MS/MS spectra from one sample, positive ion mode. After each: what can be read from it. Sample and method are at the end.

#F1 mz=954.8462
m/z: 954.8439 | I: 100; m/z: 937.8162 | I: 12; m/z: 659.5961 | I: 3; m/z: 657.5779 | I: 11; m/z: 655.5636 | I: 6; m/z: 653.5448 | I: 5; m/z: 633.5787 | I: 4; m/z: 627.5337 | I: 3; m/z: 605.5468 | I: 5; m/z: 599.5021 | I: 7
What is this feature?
The ion is C61H112NO6+. Elutes at 647 s.

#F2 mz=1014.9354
m/z: 1014.9389 | I: 100 C65H124NO6+ precursor; m/z: 954.7534 | I: 1; m/z: 872.7870 | I: 2 C56H104O6+•; m/z: 871.7747 | I: 4 C56H103O6+; m/z: 866.8114 | I: 7 C58H106O4+•; m/z: 646.4666 | I: 1; m/z: 579.5199 | I: 2; m/z: 369.3615 | I: 2; m/z: 102.1286 | I: 16; m/z: 88.1133 | I: 2
Identity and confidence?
Tentative composition C65H124NO6+. A better scan would help confirm this. Elutes at 655 s.

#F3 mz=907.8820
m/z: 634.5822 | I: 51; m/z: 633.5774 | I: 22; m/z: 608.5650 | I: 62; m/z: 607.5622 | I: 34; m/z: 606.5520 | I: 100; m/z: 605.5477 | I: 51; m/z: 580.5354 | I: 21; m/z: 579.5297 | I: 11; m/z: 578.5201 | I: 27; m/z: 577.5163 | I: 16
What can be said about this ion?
Tentative composition C57H115N2O5+. Another ion of the same compound would help confirm this. Elutes at 666 s.

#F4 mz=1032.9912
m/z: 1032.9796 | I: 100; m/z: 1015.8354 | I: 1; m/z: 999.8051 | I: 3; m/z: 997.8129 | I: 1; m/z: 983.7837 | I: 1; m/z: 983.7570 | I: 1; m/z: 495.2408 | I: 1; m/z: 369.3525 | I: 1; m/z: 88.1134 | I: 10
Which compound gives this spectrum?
Tentative composition C66H130NO6+. A better scan would help confirm this. Elutes at 696 s.

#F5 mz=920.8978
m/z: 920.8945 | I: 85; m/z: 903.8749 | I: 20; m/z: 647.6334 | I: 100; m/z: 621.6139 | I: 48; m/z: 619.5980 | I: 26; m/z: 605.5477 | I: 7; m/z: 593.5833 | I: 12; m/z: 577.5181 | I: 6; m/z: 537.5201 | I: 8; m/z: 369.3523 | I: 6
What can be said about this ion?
Losses from the precursor: NH3 to 903.8749. No formula scored well. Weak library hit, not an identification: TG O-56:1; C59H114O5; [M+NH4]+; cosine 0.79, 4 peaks. Elutes at 708 s.

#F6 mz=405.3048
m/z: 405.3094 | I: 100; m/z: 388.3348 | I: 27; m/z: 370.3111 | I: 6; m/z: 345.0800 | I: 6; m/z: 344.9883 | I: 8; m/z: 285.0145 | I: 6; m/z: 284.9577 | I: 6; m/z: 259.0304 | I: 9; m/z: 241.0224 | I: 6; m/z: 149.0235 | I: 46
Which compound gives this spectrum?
No formula scored well. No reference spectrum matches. Elutes at 762 s.

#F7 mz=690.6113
m/z: 673.4987 | I: 21; m/z: 575.5065 | I: 3; m/z: 369.3508 | I: 100 C27H45+; m/z: 291.2350 | I: 4
Annotation?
A weak lead: CE 20:4, C47H76O2, [M+NH4]+. Elutes at 831 s.

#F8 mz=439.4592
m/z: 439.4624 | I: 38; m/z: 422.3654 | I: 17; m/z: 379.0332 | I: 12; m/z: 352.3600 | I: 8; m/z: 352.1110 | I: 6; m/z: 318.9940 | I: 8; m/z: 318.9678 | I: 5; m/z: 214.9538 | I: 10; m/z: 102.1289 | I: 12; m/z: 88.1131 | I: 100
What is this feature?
Fragments with one fitting formula: 102.1289 C6H16N+, 88.1131 C5H14N+. Candidate ion formulas, none certain: C28H59N2O+, score 0.14. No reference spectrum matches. Elutes at 921 s.

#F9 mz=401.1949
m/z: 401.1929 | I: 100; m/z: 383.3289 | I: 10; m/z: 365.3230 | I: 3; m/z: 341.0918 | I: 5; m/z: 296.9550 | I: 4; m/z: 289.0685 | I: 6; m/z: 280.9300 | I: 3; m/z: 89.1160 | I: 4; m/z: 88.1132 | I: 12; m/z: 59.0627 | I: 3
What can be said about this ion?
Fragments with one fitting formula: 88.1132 C5H14N+. No formula scored well. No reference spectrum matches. Elutes at 945 s.

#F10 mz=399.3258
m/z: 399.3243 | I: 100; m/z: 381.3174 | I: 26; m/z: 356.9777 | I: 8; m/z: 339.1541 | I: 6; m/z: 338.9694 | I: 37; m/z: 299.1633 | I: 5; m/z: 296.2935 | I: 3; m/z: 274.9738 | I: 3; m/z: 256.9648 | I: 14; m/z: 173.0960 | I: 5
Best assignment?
Losses from the precursor: H2O to 381.3174. No formula scored well. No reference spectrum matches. Elutes at 1002 s.

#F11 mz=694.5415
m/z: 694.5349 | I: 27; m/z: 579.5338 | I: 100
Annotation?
Tentative composition C37H77NO8P+. A better scan would help confirm this. Elutes at 1031 s.

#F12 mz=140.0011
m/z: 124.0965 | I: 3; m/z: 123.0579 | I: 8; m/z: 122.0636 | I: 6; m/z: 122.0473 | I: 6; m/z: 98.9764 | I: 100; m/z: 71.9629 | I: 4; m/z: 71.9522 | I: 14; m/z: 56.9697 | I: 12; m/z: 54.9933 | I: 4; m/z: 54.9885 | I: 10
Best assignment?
Reads as inorganic or metal-containing ion. Elutes at 1079 s.

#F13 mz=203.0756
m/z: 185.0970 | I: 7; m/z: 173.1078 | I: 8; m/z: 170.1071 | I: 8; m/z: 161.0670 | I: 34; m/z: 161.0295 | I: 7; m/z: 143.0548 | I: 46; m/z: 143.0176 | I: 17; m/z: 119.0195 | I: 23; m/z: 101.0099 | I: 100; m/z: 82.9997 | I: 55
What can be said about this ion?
Losses from the precursor: C2H2O to 161.0670, C2H4O2 to 143.0548. No formula scored well. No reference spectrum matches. Elutes at 1080 s.

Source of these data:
Organism: Rattus norvegicus
Method: reversed phase LC-QTOF
Treatment: ad libitum feeding
Material: plasma
Genotype: low capacity runner
Time: 52 weeks of diet
Feeding state: Fed
Title: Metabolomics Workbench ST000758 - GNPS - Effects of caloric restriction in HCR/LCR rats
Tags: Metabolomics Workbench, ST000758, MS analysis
